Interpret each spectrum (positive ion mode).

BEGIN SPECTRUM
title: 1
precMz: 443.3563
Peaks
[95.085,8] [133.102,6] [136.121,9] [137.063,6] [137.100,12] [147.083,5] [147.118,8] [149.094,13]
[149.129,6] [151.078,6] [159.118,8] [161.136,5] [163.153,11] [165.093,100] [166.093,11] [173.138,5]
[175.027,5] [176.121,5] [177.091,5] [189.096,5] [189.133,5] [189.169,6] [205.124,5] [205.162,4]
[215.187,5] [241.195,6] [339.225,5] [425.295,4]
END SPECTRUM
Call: Best ion formula, uncertain: C29H47O3+. A better scan would help confirm this. Some main peaks are unassigned, so the spectrum may be mixed. Retention time: 7.0 min.

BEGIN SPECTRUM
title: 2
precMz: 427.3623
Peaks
[95.088,17] [105.072,20] [109.103,16][C8H13+] [119.086,34][C9H11+] [121.104,26] [133.103,40][C10H13+] [135.118,18][C10H15+] [145.104,16]
[147.117,34][C11H15+] [149.098,100][C10H13O+] [159.116,17][C12H15+] [161.133,41][C12H17+] [175.114,21][C12H15O+] [175.151,51] [187.150,36][C14H19+] [189.130,73]
[189.166,55][C14H21+] [193.160,22][C13H21O+] [199.150,15][C15H19+] [201.164,47][C15H21+] [202.171,15] [203.145,15][C14H19O+] [203.183,29] [205.160,21][C14H21O+]
[215.184,22] [219.177,16] [229.198,17] [233.191,21][C16H25O+]
END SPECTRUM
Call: Likely formula C29H46O2 ([M+H]+, ion C29H47O2+). (p = 0.81). Retention time: 7.4 min.

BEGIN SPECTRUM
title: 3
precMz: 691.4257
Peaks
[123.043,5] [175.151,3] [177.127,2] [184.074,2] [217.164,3] [235.167,2] [257.152,100] [258.153,14]
[275.159,4][C15H24NaO3+] [341.245,3] [357.204,63] [358.210,15] [602.031,2]
END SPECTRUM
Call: Best ion formula, uncertain: C40H60NaO8+. Class: Prenol lipids. (p = 0.82). Retention time: 7.2 min.

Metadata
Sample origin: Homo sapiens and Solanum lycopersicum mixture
Mass spectrometer: maXis
Study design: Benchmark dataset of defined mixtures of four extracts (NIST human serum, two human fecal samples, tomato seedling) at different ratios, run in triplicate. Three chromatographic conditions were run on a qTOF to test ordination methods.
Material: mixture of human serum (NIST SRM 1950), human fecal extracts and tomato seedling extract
Serum percent: 0
Extract: 70/30 methanol/water, SPE Oasis HLB
Study: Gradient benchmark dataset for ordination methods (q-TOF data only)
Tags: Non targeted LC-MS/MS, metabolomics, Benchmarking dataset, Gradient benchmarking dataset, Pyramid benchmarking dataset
